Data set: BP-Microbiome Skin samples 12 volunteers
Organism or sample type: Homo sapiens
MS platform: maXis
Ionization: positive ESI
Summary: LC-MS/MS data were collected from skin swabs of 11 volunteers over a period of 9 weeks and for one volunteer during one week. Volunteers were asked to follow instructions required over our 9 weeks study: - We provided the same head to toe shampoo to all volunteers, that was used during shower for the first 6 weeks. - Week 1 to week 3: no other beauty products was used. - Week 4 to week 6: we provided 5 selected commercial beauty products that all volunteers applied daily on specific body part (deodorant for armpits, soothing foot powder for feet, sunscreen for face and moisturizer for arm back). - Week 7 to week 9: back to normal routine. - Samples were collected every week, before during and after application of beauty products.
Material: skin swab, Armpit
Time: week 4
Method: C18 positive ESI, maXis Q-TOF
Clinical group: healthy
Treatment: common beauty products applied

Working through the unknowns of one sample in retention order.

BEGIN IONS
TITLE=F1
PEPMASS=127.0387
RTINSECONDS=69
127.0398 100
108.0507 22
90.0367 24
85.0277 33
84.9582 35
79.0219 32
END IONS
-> Likely inorganic or metal-containing ion. This scan alone may not settle the call.

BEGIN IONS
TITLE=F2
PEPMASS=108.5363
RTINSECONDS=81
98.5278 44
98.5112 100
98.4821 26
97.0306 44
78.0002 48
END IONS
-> Likely inorganic or metal-containing ion. This scan alone may not settle the call.

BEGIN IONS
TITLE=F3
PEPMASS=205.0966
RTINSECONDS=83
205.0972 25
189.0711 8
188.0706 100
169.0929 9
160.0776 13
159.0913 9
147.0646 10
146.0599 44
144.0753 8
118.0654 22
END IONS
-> [M+H]+ of C11H12N2O2, probably Tryptophan, NC(Cc1c[nH]c2ccccc12)C(=O)O. Class: Indoles and derivatives. This scan alone may not settle the call.
Peaks:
m/z 205.0972 precursor
m/z 188.0706 C11H10NO2+ loss of NH3
m/z 159.0913 C10H11N2+ tryptophan immonium
m/z 146.0599 C9H8NO+ loss of C2H5NO
m/z 118.0654 C8H8N+ from *c1c[nH]c2ccccc12
Structure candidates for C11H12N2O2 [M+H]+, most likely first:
Tryptophan, NC(Cc1c[nH]c2ccccc12)C(=O)O: 0.87
something else: 0.13

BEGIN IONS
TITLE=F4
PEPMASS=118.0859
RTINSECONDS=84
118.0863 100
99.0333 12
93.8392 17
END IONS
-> Ion formula probably C5H12NO2+. This scan alone may not settle the call.

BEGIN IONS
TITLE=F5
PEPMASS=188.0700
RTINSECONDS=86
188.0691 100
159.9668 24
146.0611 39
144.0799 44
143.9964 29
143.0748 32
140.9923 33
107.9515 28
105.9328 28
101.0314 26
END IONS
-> Composition C11H10NO2+; not identified further. This scan alone may not settle the call. Some main peaks are unassigned, so the spectrum may be mixed.

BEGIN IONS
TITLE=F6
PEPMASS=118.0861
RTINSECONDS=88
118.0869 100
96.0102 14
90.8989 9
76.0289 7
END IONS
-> Ion formula probably C5H12NO2+.

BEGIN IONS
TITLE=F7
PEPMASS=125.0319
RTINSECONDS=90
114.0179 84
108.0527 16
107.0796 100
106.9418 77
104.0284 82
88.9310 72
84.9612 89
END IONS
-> Ion formula probably C3H6N2NaO2+. Another ion of the same compound would help confirm this.

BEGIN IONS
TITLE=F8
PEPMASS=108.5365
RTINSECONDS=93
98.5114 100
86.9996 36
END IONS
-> Likely inorganic or metal-containing ion. This scan alone may not settle the call.

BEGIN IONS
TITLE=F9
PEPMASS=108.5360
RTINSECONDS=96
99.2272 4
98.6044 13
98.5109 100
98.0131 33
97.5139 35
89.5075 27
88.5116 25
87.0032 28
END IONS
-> Likely inorganic or metal-containing ion. This scan alone may not settle the call.

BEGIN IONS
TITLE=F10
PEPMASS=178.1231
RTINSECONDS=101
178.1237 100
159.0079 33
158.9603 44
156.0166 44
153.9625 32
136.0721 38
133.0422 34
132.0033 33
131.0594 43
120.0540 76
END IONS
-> Ion formula probably C11H16NO+. Some main peaks are unassigned, so the spectrum may be mixed.

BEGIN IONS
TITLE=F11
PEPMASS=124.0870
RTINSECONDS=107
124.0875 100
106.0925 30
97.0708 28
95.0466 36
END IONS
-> Ion C6H10N3+, likely [M+H]+ of C6H9N3; structure open.

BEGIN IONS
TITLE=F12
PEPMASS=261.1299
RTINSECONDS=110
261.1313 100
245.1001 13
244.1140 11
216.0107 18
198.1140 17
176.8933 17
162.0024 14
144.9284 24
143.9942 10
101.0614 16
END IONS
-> Ion formula probably C10H22NaO6+. Another ion of the same compound would help confirm this. Some main peaks are unassigned, so the spectrum may be mixed.

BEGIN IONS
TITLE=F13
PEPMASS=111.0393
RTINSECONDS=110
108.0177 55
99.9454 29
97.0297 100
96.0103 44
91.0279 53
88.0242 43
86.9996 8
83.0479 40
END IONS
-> No confident formula. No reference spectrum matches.

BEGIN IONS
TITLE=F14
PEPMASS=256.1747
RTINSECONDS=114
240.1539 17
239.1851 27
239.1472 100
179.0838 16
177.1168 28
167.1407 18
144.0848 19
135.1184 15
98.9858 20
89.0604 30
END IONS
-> Composition C10H26NO6+; not identified further. This scan alone may not settle the call. Some main peaks are unassigned, so the spectrum may be mixed.

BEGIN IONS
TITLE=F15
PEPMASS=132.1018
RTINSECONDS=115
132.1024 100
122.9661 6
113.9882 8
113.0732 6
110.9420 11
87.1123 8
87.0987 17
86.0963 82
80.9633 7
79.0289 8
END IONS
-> Tentatively Leucine, CC(C)CC(N)C(=O)O or a related isomer (C6H13NO2, [M+H]+). Class: Carboxylic acids and derivatives. This scan alone may not settle the call.
Peaks:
m/z 132.1024 precursor
m/z 86.0963 C5H12N+ loss of CH2O2
Structure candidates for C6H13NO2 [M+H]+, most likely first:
Leucine, CC(C)CC(N)C(=O)O: 0.56
Isoleucine, CCC(C)C(N)C(=O)O: 0.08
something else: 0.36
